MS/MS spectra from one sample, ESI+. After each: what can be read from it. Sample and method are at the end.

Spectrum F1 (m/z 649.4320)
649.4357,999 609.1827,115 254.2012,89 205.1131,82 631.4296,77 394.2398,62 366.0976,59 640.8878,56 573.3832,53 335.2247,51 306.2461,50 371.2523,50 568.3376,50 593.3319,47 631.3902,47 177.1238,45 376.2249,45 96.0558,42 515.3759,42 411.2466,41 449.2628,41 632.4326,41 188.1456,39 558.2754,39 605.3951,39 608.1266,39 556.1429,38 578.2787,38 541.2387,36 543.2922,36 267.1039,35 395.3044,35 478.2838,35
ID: Tentative composition C35H62NaO9+. Another ion of the same compound would help confirm this. Observed at 637 s.

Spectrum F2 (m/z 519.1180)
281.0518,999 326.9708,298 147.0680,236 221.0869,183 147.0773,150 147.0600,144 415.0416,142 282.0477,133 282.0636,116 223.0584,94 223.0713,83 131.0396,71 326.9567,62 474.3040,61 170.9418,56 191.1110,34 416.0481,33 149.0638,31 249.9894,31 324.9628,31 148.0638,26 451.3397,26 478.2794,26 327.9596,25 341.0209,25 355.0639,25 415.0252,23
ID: Reads as siloxane background ion. Confidence 0.95. Observed at 876 s.

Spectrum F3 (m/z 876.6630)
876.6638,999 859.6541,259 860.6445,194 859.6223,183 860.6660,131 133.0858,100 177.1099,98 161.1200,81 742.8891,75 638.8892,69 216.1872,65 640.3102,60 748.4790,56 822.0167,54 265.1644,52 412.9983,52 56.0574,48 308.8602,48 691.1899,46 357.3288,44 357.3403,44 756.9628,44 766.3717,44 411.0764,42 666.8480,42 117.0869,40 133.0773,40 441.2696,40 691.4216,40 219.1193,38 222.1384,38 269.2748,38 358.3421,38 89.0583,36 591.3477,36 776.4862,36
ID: Tentative composition C44H94NO15+. The call may need more than this one scan. Observed at 736 s.

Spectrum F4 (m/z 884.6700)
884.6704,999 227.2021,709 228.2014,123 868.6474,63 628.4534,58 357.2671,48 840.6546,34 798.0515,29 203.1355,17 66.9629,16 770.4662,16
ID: [M+NH4]+ of C46H90O14; probably CCCCCCCCCCCC(=O)OCCOCCOCCOCCOCCOCCOCCOCCOCCOCCOCCOC(=O)CCCCCCCCCCC or a near isomer. This scan alone may not settle the call. Confidence 0.72. Observed at 803 s.
Assigned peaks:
  227.2021 = C14H27O2+
  884.6704 = C46H94NO14+ precursor
Chance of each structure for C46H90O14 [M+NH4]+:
  CCCCCCCCCCCC(=O)OCCOCCOCCOCCOCCOCCOCCOCCOCCOCCOCCOC(=O)CCCCCCCCCCC (0.72)
  other (0.28)

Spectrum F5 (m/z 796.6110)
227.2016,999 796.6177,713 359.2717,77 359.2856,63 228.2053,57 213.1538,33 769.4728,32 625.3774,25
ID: [M+NH4]+ of C42H82O12; a weak lead is CCCCCCCCCCCC(=O)OCCOCCOCCOCCOCCOCCOCCOCCOCCOC(=O)CCCCCCCCCCC or something close to it. Confidence 0.53. Observed at 808 s.
Assigned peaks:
  227.2016 = C14H27O2+
  359.2717 = C27H35+
  796.6177 = C42H86NO12+ precursor
Chance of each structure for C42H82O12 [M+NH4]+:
  CCCCCCCCCCCC(=O)OCCOCCOCCOCCOCCOCCOCCOCCOCCOC(=O)CCCCCCCCCCC (0.53)
  CCCCCCCCCCCCCC(=O)OCCOCCOCCOCCOCCOCCOCCOCCOCCOC(=O)CCCCCCCCC (in silico) (0.03)
  other (0.44)

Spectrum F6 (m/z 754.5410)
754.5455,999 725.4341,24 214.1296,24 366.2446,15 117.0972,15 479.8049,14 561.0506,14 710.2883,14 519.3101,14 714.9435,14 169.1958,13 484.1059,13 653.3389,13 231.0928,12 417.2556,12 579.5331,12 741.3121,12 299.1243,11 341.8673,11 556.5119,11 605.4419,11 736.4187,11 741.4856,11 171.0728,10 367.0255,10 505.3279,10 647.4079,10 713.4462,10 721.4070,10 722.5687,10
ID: Tentative composition C42H77NO8P+. This scan alone may not settle the call. Observed at 757 s.

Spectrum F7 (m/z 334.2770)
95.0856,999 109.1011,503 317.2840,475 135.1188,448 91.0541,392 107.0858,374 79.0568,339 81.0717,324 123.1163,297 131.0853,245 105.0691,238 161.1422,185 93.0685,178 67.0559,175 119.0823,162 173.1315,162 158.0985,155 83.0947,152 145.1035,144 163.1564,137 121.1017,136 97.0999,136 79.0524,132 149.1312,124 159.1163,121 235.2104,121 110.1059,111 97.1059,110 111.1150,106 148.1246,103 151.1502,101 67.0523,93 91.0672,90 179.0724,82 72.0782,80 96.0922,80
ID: Tentative composition C21H36NO2+. Confidence 0.66. Observed at 699 s.
Assigned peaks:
  91.0541 = C7H7+
  93.0685 = C7H9+
  95.0856 = C7H11+
  97.0999 = C7H13+
  105.0691 = C8H9+
  107.0858 = C8H11+
  109.1011 = C8H13+
  121.1017 = C9H13+
  123.1163 = C9H15+
  131.0853 = C10H11+
  149.1312 = C11H17+
  159.1163 = C12H15+
  173.1315 = C13H17+

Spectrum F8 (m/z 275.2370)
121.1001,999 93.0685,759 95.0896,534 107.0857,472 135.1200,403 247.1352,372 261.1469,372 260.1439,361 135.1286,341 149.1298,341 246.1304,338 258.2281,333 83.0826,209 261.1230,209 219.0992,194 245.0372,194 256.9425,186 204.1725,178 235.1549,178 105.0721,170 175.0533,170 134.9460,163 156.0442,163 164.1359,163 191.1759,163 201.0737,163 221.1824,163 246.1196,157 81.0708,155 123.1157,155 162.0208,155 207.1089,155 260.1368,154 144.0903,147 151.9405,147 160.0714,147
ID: Tentative composition C19H31O+. Some main peaks are unassigned, so the spectrum may be mixed. Observed at 716 s.

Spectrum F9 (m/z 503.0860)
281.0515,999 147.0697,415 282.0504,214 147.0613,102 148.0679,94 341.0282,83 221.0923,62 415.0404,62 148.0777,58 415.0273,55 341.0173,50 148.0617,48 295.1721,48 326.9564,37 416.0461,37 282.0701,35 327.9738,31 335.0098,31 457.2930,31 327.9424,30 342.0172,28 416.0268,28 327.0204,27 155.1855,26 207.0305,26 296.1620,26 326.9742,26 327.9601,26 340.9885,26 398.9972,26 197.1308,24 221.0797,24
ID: Reads as siloxane background ion. Confidence 0.95. Observed at 877 s.

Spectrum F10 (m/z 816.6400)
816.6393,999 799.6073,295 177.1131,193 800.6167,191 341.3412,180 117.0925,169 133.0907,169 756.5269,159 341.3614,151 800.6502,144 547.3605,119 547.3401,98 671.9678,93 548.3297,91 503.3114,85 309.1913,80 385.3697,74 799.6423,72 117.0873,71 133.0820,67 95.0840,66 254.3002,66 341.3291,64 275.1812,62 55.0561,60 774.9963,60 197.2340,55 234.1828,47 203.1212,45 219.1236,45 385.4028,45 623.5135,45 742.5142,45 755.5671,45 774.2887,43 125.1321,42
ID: Tentative composition C42H90NO13+. This scan alone may not settle the call. Observed at 779 s.

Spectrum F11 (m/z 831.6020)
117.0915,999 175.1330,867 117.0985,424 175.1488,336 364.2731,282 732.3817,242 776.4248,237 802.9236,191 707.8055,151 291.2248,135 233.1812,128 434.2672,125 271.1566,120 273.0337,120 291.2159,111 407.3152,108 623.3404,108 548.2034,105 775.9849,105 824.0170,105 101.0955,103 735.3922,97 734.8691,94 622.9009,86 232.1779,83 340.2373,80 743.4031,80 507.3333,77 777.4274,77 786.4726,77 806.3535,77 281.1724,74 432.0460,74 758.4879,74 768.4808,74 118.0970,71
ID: Tentatively CC(O)COC(C)COC(C)COC(C)COC(C)COC(C)COC(C)COC(C)COC(C)COC(C)COC(C)COC(C)COC(C)COC(C)CO (C42H86O15, [M+H]+). This scan alone may not settle the call. Confidence 0.67. Observed at 625 s.
Assigned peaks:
  101.0955 = C6H13O+
  117.0915 = C6H13O2+
  175.1330 = C9H19O3+
  175.1488 = C13H19+
  271.1566 = C14H23O5+
  281.1724 = C16H25O4+
  291.2159 = C15H31O5+
  407.3152 = C25H43O4+
Chance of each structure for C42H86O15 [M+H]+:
  CC(O)COC(C)COC(C)COC(C)COC(C)COC(C)COC(C)COC(C)COC(C)COC(C)COC(C)COC(C)COC(C)COC(C)CO (0.67)
  other (0.33)

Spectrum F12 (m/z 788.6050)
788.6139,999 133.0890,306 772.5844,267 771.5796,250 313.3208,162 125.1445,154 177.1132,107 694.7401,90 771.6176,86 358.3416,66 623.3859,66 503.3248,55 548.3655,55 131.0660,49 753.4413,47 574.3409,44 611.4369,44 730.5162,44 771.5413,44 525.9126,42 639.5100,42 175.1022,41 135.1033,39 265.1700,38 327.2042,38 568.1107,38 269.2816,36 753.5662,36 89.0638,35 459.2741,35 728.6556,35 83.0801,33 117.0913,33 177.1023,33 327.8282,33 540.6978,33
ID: Tentative composition C40H86NO13+. This scan alone may not settle the call. Observed at 738 s.

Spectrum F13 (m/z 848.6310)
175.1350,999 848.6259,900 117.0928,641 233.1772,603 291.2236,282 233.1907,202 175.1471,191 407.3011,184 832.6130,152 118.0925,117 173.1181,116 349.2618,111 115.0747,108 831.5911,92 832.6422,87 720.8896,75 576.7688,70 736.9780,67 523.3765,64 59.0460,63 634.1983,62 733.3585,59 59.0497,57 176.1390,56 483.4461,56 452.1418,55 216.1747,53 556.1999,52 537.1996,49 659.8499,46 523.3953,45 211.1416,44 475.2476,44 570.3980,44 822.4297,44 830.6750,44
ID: Tentative composition C42H90NO15+. Confidence 0.74. Observed at 622 s.
Assigned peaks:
  59.0497 = C3H7O+
  115.0747 = C6H11O2+
  173.1181 = C9H17O3+
  175.1471 = C13H19+
  216.1747 = C15H22N+
  233.1907 = C16H25O+
  407.3011 = C21H43O7+
  848.6259 = C42H90NO15+ precursor

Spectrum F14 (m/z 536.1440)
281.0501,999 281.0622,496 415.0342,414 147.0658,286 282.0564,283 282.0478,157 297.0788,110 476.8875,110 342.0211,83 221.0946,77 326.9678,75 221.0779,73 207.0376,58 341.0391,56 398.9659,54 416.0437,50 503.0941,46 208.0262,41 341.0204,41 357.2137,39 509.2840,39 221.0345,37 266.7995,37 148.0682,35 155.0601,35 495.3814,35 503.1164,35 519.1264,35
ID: Reads as siloxane background ion. Confidence 0.95. Observed at 874 s.

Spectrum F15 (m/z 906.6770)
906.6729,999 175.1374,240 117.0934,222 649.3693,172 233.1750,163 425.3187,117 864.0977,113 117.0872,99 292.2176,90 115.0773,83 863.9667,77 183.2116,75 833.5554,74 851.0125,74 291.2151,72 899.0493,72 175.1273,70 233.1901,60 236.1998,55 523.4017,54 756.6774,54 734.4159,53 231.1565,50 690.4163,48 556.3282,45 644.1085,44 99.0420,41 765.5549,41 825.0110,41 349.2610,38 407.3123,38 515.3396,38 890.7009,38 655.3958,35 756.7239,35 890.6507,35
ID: Tentative composition C45H96NO16+. This scan alone may not settle the call. Observed at 644 s.

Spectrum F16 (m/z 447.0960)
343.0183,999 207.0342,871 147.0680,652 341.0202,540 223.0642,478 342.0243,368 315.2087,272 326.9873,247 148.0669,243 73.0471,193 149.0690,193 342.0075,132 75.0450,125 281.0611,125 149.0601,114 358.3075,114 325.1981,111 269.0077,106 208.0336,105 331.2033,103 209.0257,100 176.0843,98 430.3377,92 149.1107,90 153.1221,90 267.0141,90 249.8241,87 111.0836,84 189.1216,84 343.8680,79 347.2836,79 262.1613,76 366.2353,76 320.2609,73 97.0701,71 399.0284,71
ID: Reads as siloxane background ion. This scan alone may not settle the call. Confidence 0.93. Observed at 657 s.

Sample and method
Source given for the study: cover crops
Study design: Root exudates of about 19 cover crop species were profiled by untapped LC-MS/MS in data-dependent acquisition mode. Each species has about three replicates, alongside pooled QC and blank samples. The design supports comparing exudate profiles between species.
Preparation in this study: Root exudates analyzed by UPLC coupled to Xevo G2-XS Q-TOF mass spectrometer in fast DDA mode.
Material: root exudate
Project: CoverCrop RootExudates LCMS/MS DDA
Repository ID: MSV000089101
